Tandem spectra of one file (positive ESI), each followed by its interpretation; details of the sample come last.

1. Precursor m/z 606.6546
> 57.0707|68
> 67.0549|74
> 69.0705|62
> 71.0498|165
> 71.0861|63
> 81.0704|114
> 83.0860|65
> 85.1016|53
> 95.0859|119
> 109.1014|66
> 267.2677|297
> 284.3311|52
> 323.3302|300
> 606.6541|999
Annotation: Fragments with one fitting formula: 109.1014 C8H13+, 95.0859 C7H11+, 85.1016 C6H13+, 83.0860 C6H11+, 81.0704 C6H9+, 71.0861 C5H11+, 71.0498 C4H7O+, 69.0705 C5H9+. RT 16.1 min.

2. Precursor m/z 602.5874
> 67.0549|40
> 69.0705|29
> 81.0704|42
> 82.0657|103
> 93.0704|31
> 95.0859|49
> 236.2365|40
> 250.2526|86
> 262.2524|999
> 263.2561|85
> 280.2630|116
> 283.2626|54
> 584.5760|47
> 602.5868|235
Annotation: Ion formula C40H76NO2+; adduct and structure open. RT 16.2 min.

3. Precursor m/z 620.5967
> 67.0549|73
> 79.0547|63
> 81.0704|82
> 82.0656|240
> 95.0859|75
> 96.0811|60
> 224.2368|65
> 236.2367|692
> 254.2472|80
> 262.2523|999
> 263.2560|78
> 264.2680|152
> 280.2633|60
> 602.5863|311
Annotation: Ion formula C40H78NO3+; adduct and structure open. RT 16.1 min.

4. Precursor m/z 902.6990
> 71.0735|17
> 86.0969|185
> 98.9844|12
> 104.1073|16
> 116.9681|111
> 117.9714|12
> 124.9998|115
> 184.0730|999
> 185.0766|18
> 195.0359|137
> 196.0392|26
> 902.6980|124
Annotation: C54H97NO7P+; most likely C54H96NO7P as [M+H]+. No structure assigned. RT 16.1 min.
Assigned peaks: m/z 902.6980 precursor; m/z 184.0730 C5H15NO4P+; m/z 124.9998 C2H6O4P+; m/z 86.0969 C5H12N+

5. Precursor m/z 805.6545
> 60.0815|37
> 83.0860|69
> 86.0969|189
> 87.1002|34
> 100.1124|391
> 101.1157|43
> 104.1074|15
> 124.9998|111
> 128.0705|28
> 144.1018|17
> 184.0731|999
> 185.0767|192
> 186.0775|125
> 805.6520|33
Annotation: Ion formula probably C46H91N2NaO5P+. Another ion of the same compound would help confirm this. RT 16.1 min.
Assigned peaks: m/z 805.6520 precursor; m/z 100.1124 C6H14N+; m/z 86.0969 C5H12N+; m/z 83.0860 C6H11+

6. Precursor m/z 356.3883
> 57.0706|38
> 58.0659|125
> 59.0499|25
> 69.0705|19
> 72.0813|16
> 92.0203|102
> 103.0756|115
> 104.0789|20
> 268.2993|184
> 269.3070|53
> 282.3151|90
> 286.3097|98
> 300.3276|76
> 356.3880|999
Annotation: Ion formula probably C23H50NO+. RT 16.1 min.

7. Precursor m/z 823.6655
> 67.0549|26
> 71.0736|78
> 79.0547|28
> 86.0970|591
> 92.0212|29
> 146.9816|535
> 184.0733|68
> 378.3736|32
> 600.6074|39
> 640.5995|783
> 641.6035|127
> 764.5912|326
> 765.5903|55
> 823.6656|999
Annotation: Ion formula C46H93N2NaO6P+; adduct and structure open. RT 16.2 min.

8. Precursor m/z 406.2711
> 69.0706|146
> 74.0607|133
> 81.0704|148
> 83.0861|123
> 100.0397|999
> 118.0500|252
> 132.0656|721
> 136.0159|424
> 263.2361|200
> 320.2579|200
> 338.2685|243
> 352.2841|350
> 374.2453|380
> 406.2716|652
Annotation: Precursor loses CH4O to 374.2453. Fragments with one fitting formula: 132.0656 C5H10NO3+, 118.0500 C4H8NO3+, 100.0397 C4H6NO2+, 83.0861 C6H11+, 81.0704 C6H9+, 74.0607 C3H8NO+. Formula candidates: C20H41NO5P+ (68% of fragment height). RT 16.1 min.

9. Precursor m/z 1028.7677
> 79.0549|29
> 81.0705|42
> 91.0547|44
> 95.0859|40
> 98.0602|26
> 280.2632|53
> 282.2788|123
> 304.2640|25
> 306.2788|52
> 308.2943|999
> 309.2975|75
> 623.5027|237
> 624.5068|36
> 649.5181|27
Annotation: Ion formula probably C61H107NO9P+. RT 16.1 min.

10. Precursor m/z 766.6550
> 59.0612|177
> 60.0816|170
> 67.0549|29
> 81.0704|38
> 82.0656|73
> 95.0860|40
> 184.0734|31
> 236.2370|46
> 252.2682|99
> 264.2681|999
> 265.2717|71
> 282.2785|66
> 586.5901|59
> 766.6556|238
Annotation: Ion formula probably C46H88NO7+. RT 16.1 min.

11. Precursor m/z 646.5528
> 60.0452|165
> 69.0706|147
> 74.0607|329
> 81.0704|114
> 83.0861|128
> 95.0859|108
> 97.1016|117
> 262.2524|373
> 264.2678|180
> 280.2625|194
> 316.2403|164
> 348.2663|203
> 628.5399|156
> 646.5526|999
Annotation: Fragments with one fitting formula: 97.1016 C7H13+, 95.0859 C7H11+, 83.0861 C6H11+, 81.0704 C6H9+, 74.0607 C3H8NO+. RT 16.1 min.

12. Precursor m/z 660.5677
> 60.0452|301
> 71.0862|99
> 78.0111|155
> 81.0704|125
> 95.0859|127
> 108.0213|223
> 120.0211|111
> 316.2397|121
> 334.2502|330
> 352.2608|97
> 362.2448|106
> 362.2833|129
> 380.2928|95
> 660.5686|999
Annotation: Fragments with one fitting formula: 95.0859 C7H11+, 81.0704 C6H9+. RT 16.1 min.

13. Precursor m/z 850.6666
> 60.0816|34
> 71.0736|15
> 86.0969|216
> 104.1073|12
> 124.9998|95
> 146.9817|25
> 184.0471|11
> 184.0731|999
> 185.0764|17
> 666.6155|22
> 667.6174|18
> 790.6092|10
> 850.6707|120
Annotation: Likely the lipid PC O-42:5 (C50H92NO7P, [M+H]+). RT 16.1 min.
Assigned peaks: m/z 850.6707 precursor; m/z 184.0731 C5H15NO4P+; m/z 124.9998 C2H6O4P+; m/z 86.0969 C5H12N+

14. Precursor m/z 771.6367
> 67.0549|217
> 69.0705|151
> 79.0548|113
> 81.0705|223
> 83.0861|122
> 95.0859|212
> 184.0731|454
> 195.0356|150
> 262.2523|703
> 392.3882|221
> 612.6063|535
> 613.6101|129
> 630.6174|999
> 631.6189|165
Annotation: Ion formula C44H88N2O6P+; adduct and structure open. RT 16.1 min.

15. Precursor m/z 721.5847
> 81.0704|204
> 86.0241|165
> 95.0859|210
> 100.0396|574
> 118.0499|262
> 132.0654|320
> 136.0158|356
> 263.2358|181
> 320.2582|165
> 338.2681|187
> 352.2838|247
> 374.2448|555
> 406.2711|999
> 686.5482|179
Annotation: Fragments with one fitting formula: 132.0654 C5H10NO3+, 118.0499 C4H8NO3+, 100.0396 C4H6NO2+, 95.0859 C7H11+, 86.0241 C3H4NO2+, 81.0704 C6H9+. RT 16.1 min.

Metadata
Organism: Homo sapiens
Instrument: Q-Exactive MS
Study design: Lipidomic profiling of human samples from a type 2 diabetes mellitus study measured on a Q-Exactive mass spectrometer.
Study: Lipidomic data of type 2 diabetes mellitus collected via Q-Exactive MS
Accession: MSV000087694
